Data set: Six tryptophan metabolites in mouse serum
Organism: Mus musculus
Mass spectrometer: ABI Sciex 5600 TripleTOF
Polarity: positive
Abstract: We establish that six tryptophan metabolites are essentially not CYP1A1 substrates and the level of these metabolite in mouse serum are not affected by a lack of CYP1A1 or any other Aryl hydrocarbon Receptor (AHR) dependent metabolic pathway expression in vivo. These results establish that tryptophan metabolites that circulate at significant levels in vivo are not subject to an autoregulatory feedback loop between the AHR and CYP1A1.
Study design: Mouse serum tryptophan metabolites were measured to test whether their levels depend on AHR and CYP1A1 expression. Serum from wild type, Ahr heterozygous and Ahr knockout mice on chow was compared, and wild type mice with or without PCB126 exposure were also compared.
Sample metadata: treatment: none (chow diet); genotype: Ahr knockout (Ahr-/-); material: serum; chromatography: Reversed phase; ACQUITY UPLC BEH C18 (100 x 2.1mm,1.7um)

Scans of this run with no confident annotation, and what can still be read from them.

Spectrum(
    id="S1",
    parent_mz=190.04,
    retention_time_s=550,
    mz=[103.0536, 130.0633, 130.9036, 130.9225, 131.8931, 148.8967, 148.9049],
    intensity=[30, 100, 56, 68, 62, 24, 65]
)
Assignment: Likely inorganic or metal-containing ion. This scan alone may not settle the call.

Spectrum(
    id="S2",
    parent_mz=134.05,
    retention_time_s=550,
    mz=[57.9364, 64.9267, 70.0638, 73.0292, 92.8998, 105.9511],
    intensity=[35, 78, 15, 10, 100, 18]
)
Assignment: Likely inorganic or metal-containing ion.

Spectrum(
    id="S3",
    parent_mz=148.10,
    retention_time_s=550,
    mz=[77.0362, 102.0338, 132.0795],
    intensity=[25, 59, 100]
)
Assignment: Likely inorganic or metal-containing ion. This scan alone may not settle the call.

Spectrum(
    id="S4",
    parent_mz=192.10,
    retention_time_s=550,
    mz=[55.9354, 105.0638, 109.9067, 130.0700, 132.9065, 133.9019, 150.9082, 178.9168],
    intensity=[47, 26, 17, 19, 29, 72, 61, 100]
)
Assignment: Likely inorganic or metal-containing ion.

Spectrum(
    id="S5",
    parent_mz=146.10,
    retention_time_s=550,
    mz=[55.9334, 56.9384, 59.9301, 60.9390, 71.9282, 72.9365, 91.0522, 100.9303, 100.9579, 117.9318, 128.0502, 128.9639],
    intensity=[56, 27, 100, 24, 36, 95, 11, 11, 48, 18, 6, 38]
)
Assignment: Likely inorganic or metal-containing ion.

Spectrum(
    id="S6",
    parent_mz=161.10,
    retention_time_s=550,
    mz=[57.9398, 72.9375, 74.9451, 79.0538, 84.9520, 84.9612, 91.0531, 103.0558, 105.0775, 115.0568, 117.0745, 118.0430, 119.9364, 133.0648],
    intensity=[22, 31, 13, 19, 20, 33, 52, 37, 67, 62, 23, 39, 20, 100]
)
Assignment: Likely inorganic or metal-containing ion. This scan alone may not settle the call.

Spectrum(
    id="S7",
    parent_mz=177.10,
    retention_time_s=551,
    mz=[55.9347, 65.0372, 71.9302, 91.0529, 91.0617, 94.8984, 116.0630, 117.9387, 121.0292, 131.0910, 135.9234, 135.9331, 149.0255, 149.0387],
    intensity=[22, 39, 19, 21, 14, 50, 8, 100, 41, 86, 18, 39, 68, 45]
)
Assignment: Likely inorganic or metal-containing ion. This scan alone may not settle the call.

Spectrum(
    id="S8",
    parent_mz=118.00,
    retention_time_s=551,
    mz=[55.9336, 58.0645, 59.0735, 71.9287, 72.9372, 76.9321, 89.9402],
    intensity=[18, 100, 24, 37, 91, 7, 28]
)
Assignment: Likely inorganic or metal-containing ion.

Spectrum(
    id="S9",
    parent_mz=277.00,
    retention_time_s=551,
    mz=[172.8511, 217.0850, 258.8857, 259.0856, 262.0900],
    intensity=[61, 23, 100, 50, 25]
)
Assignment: Likely inorganic or metal-containing ion. This scan alone may not settle the call.

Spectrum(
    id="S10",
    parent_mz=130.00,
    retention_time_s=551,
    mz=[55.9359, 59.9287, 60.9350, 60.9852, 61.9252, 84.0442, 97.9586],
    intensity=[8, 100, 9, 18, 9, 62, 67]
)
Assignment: Likely inorganic or metal-containing ion.

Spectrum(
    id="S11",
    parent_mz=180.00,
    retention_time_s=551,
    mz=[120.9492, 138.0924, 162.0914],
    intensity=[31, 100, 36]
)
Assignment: Likely inorganic or metal-containing ion. This scan alone may not settle the call.

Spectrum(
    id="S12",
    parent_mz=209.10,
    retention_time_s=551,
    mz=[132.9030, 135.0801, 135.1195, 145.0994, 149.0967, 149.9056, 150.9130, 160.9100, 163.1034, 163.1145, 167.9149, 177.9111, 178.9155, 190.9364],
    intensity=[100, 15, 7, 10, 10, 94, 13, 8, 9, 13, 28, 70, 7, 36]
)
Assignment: Likely inorganic or metal-containing ion.

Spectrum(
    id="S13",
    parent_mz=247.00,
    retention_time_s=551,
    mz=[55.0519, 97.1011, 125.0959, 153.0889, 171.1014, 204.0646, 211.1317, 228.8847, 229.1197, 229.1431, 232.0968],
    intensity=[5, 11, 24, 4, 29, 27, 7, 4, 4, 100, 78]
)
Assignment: Unassigned.

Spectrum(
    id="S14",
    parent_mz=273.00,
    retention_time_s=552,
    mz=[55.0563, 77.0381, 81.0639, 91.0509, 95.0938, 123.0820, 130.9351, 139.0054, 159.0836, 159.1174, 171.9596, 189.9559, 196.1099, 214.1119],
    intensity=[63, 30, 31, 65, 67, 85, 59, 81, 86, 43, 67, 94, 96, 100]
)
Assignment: Likely inorganic or metal-containing ion. This scan alone may not settle the call.

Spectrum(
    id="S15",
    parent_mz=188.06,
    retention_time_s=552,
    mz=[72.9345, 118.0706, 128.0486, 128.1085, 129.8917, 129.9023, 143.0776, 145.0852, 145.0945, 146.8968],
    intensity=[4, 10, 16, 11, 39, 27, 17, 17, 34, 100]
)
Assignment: Likely inorganic or metal-containing ion. This scan alone may not settle the call.

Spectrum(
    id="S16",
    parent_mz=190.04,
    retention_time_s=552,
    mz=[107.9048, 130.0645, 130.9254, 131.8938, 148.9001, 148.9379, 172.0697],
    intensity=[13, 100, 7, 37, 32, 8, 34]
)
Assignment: Likely inorganic or metal-containing ion. This scan alone may not settle the call.

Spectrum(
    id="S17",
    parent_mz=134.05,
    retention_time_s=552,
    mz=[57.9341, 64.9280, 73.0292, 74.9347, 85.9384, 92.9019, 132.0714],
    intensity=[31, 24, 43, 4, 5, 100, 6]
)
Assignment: Likely inorganic or metal-containing ion.

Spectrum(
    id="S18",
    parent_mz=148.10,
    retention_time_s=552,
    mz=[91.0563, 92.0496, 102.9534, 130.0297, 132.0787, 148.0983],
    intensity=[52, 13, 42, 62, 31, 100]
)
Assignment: Likely inorganic or metal-containing ion. This scan alone may not settle the call.

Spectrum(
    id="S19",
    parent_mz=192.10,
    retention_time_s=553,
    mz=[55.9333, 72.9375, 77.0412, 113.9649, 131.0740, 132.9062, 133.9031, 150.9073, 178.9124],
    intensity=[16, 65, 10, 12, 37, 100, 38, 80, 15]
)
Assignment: Likely inorganic or metal-containing ion.

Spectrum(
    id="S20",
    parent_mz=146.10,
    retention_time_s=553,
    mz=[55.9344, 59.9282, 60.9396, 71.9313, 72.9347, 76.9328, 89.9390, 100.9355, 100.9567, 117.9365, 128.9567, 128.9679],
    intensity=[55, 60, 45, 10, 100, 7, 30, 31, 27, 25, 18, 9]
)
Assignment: Likely inorganic or metal-containing ion.

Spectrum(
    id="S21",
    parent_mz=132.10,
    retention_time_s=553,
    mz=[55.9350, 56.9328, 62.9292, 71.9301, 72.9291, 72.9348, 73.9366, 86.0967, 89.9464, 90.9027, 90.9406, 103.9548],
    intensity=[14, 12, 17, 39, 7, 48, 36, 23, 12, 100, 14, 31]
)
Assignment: Unassigned.

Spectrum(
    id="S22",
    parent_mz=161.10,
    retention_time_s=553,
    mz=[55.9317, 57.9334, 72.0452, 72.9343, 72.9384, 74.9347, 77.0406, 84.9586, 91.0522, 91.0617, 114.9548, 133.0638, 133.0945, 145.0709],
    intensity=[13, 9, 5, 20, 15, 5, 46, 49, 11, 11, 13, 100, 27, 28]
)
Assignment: Likely inorganic or metal-containing ion. This scan alone may not settle the call.

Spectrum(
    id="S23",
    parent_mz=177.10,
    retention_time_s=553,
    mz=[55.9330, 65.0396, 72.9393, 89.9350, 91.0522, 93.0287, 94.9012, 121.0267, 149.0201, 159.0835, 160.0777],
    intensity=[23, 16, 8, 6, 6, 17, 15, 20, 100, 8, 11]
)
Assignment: Likely inorganic or metal-containing ion. This scan alone may not settle the call.

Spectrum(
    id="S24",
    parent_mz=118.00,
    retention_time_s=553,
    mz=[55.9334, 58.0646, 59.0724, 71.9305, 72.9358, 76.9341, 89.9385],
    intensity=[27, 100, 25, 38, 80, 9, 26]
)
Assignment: Likely inorganic or metal-containing ion.

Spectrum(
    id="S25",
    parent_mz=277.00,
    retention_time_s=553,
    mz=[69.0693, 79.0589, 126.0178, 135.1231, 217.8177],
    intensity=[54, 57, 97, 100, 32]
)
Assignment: Likely inorganic or metal-containing ion. This scan alone may not settle the call.

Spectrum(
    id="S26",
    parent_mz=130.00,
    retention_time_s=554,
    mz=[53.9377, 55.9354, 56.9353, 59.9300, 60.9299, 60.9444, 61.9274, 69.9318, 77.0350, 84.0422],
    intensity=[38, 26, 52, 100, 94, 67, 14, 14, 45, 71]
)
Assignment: Likely inorganic or metal-containing ion. This scan alone may not settle the call.

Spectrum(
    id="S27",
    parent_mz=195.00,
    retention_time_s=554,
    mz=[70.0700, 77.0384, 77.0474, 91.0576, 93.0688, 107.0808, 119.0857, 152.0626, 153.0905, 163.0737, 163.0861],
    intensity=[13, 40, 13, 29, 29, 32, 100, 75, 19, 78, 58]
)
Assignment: Unknown.

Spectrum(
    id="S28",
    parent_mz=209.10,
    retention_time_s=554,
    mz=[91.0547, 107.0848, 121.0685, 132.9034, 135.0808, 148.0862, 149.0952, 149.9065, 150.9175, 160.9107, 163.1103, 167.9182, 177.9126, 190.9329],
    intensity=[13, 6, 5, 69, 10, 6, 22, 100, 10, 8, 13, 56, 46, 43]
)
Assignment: Likely inorganic or metal-containing ion.

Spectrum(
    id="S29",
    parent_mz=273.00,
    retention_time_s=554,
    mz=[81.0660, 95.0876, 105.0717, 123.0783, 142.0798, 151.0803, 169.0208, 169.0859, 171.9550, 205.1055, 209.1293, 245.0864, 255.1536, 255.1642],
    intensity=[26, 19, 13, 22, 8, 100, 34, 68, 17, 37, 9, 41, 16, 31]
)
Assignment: Likely inorganic or metal-containing ion. This scan alone may not settle the call.
